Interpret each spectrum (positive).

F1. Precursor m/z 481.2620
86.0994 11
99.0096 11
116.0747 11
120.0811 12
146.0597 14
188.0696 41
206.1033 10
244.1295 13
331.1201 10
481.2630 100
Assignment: Low-mass fragments fit 99.0096 C4H3O3+. Formula: undetermined. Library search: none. RT 4.9 min.

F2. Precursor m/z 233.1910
129.0722 12
131.0882 14
133.0666 12 C9H9O+
133.1000 23 C10H13+
145.1010 15 C11H13+ (C5H12O lost)
147.1183 12 C11H15+ (C5H10O lost)
187.1127 17
202.1292 14
217.1587 100 C15H21O+ (CH4 lost)
233.1894 71 precursor
Assignment: Ion formula probably C16H25O+. Estimated probability 0.58. RT 5.2 min.
Chance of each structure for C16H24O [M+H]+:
0.14 C=C(C)C1OC2CCCCC2C2=CCCCC21
0.05 5-tert-butyl-1-ethyl-2-methoxy-3-prop-1-en-2-ylbenzene, C=C(C)c1cc(C(C)(C)C)cc(CC)c1OC
0.81 none of these

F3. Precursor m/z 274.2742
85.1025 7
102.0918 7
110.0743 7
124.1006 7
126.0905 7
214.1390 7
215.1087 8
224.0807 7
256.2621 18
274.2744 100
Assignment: Ion formula probably C16H36NO2+. RT 5.3 min.

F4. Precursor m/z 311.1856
111.0431 17 C6H7O2+
125.0590 16 C7H9O2+
141.0945 8
153.0547 25 C8H9O3+
163.1123 15 C11H15O+
181.1235 17 C11H17O2+
191.1073 34 C12H15O2+
209.1182 100 C12H17O3+
210.1212 22
237.1117 14 C13H17O4+ (C4H10O lost)
Assignment: Likely formula C17H26O5 ([M+H]+, ion C17H27O5+). Estimated probability 0.86. RT 5.6 min.

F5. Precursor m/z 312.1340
140.0497 13 C10H6N+
167.0604 81 C11H7N2+
185.0711 100 C11H9N2O+
186.0731 9
195.0582 16
213.0667 34 C12H9N2O2+ (C5H9NO lost)
243.1819 9
248.1192 25 C16H14N3+ (CH2O2 + H2O lost)
266.1280 58 C16H16N3O+ (CH2O2 lost)
267.1284 14
Assignment: [M+H]+ of C17H17N3O3; best candidate, uncertain: CC(C)C(NC(=O)c1cc2c(cn1)[nH]c1ccccc12)C(=O)O. Estimated probability 0.55. RT 5.7 min.
Chance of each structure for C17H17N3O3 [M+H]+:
0.55 CC(C)C(NC(=O)c1cc2c(cn1)[nH]c1ccccc12)C(=O)O
0.05 CC(C)C(NC(=O)c1nccc2c1[nH]c1ccccc12)C(=O)O (in silico)
0.40 none of these

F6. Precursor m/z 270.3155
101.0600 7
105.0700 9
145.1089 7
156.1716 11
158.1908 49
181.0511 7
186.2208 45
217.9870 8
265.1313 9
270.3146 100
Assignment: Ion formula C18H40N+; adduct and structure open. RT 6.2 min.

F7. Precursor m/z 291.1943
160.0870 6
191.1093 8
203.1075 10 C13H15O2+ (C5H12O lost)
217.1528 5
219.1354 6
233.1530 32 C15H21O2+ (C3H6O lost)
234.1561 11
249.1849 100 C16H25O2+ (C2H2O lost)
250.1882 22
291.1904 8
Assignment: Ion formula C18H27O3+; adduct and structure open. This scan alone may not settle the call. Estimated probability 0.95. RT 6.5 min.

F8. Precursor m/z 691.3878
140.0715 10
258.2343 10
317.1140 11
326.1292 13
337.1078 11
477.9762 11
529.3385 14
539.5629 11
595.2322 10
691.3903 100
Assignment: Ion formula C32H60NaO14+; adduct and structure open. This ion alone may not settle the call. RT 6.8 min.

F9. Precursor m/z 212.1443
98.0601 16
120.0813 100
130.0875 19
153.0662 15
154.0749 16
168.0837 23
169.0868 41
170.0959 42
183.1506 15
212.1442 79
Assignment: Ion formula probably C15H18N+. RT 7.3 min.

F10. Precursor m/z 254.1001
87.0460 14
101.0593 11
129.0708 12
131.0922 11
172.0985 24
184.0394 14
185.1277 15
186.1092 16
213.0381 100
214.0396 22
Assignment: Low-mass fragments fit 87.0460 C4H7O2+. Formula: undetermined. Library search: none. RT 7.4 min.

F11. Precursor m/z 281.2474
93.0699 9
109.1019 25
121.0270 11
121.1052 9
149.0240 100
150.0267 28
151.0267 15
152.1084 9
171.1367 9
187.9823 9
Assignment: Ion formula probably C18H33O2+. This scan alone may not settle the call. Much of the strong signal is not assigned to this ion. RT 7.5 min.

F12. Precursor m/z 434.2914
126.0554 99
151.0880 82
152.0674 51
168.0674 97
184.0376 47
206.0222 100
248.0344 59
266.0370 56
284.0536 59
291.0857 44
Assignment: Ion formula probably C25H40NO5+. Much of the strong signal is not assigned to this ion. RT 8.4 min.

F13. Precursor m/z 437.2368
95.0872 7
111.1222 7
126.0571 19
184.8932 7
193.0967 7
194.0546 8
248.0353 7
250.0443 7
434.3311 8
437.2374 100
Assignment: Low-mass fragments fit 95.0872 C7H11+. Formula: undetermined. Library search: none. RT 8.5 min.

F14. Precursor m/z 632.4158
348.1437 11 C16H23NNaO6+
447.2948 9
460.2682 34 C24H39NNaO6+
461.2721 8
520.2911 17 C26H43NNaO8+
572.3947 32
573.3974 11
629.4193 9
630.4017 13
632.4160 100 precursor
Assignment: Ion formula probably C34H59NNaO8+. This scan alone may not settle the call. Estimated probability 0.73. RT 8.7 min.

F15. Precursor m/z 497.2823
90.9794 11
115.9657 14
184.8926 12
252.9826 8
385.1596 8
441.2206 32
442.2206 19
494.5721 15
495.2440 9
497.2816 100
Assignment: Ion formula probably C28H43NaO4P+. This ion alone may not settle the call. RT 8.7 min.

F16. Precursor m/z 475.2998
172.1039 5
251.0487 100
252.0495 25
307.1123 95 C16H20O4P+
308.1147 14
363.1737 69 C20H28O4P+
364.1759 13
419.2399 17 C24H36O4P+ (C4H8 lost)
431.3242 6
473.1886 6
Assignment: Ion formula probably C28H44O4P+. Class: Organic phosphoric acids and derivatives. Estimated probability 0.90. RT 8.8 min.

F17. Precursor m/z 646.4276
207.1356 11 C11H20NaO2+
234.1502 25 C14H20NO2+
262.1440 12
280.1510 21 C13H23NNaO4+
474.2837 12 C25H41NNaO6+
509.4469 6
534.3011 10 C27H45NNaO8+
586.4023 17 C33H57NNaO6+ (C2H4O2 lost)
587.4072 6
646.4275 100 precursor
Assignment: Ion formula probably C35H61NNaO8+. This scan alone may not settle the call. Estimated probability 0.73. RT 9.3 min.

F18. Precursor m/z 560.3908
181.1249 11
236.1277 19
276.1193 9 C13H19NNaO4+
337.1435 9
388.2498 7 C21H35NNaO4+
448.2648 33 C23H39NNaO6+
449.2670 10
500.3698 13 C29H51NNaO4+ (C2H4O2 lost)
558.3727 10
560.3889 100 precursor
Assignment: Ion formula probably C31H55NNaO6+. This scan alone may not settle the call. Estimated probability 0.74. RT 9.3 min.

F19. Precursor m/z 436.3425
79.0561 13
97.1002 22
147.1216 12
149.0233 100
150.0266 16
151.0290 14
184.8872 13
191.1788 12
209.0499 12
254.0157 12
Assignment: Ion formula probably C26H46NO4+. RT 9.5 min.

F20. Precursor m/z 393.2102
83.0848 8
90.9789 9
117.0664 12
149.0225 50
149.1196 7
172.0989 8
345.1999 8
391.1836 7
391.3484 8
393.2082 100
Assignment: Low-mass fragments fit 83.0848 C6H11+. Formula: undetermined. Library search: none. RT 9.6 min.

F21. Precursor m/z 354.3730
88.0750 2 C4H10NO+
95.0854 2 C7H11+
102.0914 4 C5H12NO+
116.1069 2 C6H14NO+
142.1234 2 C8H16NO+
158.1510 3
172.1683 2 C10H22NO+
284.2947 40 C18H38NO+ (C5H10 lost)
285.2989 8
354.3726 100 precursor
Assignment: Likely amylamine-C18:0, CCCCCCCCCCCCCCCCCC(=O)NCCCCC or a close isomer (C23H47NO, [M+H]+). Class: Fatty Acyls. Estimated probability 0.75. RT 9.9 min.
Chance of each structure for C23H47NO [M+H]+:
0.20 amylamine-C18:0, CCCCCCCCCCCCCCCCCC(=O)NCCCCC
0.14 N-(3-methylbutyl)octadecanamide, CCCCCCCCCCCCCCCCCC(=O)NCCC(C)C
0.04 N-undecyldodecanamide, CCCCCCCCCCCNC(=O)CCCCCCCCCCC
0.62 none of these

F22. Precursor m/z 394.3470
134.0972 21 C9H12N+
135.1005 3
322.2528 11 C23H32N+ from *C(C)(C)c1ccc(Nc2ccc(C(C)(C)CC(C)(C)C)cc2)cc1
323.2580 6
324.2628 1
394.3472 100 precursor
Assignment: Likely DODPA, CC(C)(C)CC(C)(C)c1ccc(Nc2ccc(C(C)(C)CC(C)(C)C)cc2)cc1 (C28H43N, [M+H]+). Class: Benzene and substituted derivatives. Estimated probability 0.71. RT 10.2 min.
Chance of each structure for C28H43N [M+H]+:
0.71 DODPA, CC(C)(C)CC(C)(C)c1ccc(Nc2ccc(C(C)(C)CC(C)(C)C)cc2)cc1
0.12 CCCCCC(C)(C)c1ccc(Nc2ccc(C(C)(C)CCCCC)cc2)cc1
0.04 CCC(C)(C)C(C)(C)c1ccc(Nc2ccc(C(C)(C)C(C)(C)CC)cc2)cc1
0.13 none of these

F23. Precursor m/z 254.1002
87.0445 100 C4H7O2+
101.0611 14 C5H9O2+
112.0775 12 C6H10NO+
116.9727 10
120.0750 8
150.0902 8
171.9204 9
172.0959 81
173.1017 13
194.0749 14
Assignment: [M+Na]+ of C10H17NO5; best candidate, uncertain: 2-[acetyl(2-acetyloxyethyl)amino]ethyl acetate, CC(=O)OCCN(CCOC(C)=O)C(C)=O. This scan alone may not settle the call. Estimated probability 0.57. RT 10.3 min.
Chance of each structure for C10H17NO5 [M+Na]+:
0.57 2-[acetyl(2-acetyloxyethyl)amino]ethyl acetate, CC(=O)OCCN(CCOC(C)=O)C(C)=O
0.43 none of these

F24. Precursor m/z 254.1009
86.0655 14
87.0445 100 C4H7O2+
88.0486 12
101.0620 22
112.0748 21
149.1882 12
172.0976 58 C8H14NO3+ (C2H3NaO2 lost)
173.1008 27
186.1143 12 C9H16NO3+ (CHNaO2 lost)
195.1298 12
Assignment: Likely formula C10H17NO5 ([M+Na]+, ion C10H17NNaO5+). Class: Carboxylic acids and derivatives. This scan alone may not settle the call. Estimated probability 0.75. RT 10.8 min.
Chance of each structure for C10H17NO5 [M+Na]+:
0.37 2-[acetyl(2-acetyloxyethyl)amino]ethyl acetate, CC(=O)OCCN(CCOC(C)=O)C(C)=O
0.63 none of these

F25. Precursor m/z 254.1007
64.0562 10
87.0451 68 C4H7O2+
89.0469 10
101.0605 34 C5H9O2+
116.9702 11
172.0968 100 C8H14NO3+ (C2H3NaO2 lost)
173.0988 16
174.1066 10
176.1215 12
252.1319 11
Assignment: Likely formula C10H17NO5 ([M+Na]+, ion C10H17NNaO5+). Class: Carboxylic acids and derivatives. This scan alone may not settle the call. Estimated probability 0.75. RT 11.4 min.
Chance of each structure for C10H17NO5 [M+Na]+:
0.37 2-[acetyl(2-acetyloxyethyl)amino]ethyl acetate, CC(=O)OCCN(CCOC(C)=O)C(C)=O
0.63 none of these

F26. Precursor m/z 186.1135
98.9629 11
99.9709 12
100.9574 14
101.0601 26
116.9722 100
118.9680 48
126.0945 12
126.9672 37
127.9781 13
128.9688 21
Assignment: Reads as inorganic or metal-containing ion. This scan alone may not settle the call. Estimated probability 0.74. RT 11.4 min.

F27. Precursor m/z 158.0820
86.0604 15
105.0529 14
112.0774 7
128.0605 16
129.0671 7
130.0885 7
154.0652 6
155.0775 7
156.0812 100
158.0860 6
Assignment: Ion formula C7H12NO3+; adduct and structure open. This scan alone may not settle the call. Much of the strong signal is not assigned to this ion. RT 11.4 min.

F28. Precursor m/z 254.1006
84.9633 12
87.0448 100 C4H7O2+
88.0470 14
101.0607 36 C5H9O2+
112.0765 34 C6H10NO+
113.0980 13 C7H13O+
162.0880 11 C8H13NNaO+ (C2H4O4 lost)
172.0957 81
173.0985 16
194.0796 24 C8H13NNaO3+ (C2H4O2 lost)
Assignment: Likely formula C10H17NO5 ([M+Na]+, ion C10H17NNaO5+). Class: Carboxylic acids and derivatives. This scan alone may not settle the call. Estimated probability 0.75. RT 11.9 min.
Chance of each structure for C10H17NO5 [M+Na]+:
0.37 2-[acetyl(2-acetyloxyethyl)amino]ethyl acetate, CC(=O)OCCN(CCOC(C)=O)C(C)=O
0.63 none of these

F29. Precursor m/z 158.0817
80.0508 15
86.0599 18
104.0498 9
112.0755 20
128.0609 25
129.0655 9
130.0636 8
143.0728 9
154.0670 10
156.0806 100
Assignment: Ion formula probably C7H12NO3+. This scan alone may not settle the call. Much of the strong signal is not assigned to this ion. RT 11.9 min.

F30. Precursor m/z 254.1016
50.9471 9
83.0851 9 C6H11+
87.0457 85 C4H7O2+
101.0594 20 C5H9O2+
112.0753 27
113.0836 10
172.0983 100 C8H14NO3+ (C2H3NaO2 lost)
173.1001 21
194.0758 11
215.9882 10
Assignment: Ion formula probably C10H17NNaO5+. Class: Carboxylic acids and derivatives. This scan alone may not settle the call. Estimated probability 0.78. RT 12.4 min.

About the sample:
Source given for the study: environmental samples
MS platform: maXis
Preparation in this study: C18 reversed-phase UHPLC on a Bruker maXis Impact, positive polarity LC-MS/MS.
Setting: cave
Material: bacterial isolate
Study: Cave Bacteria Metabolic Profiling
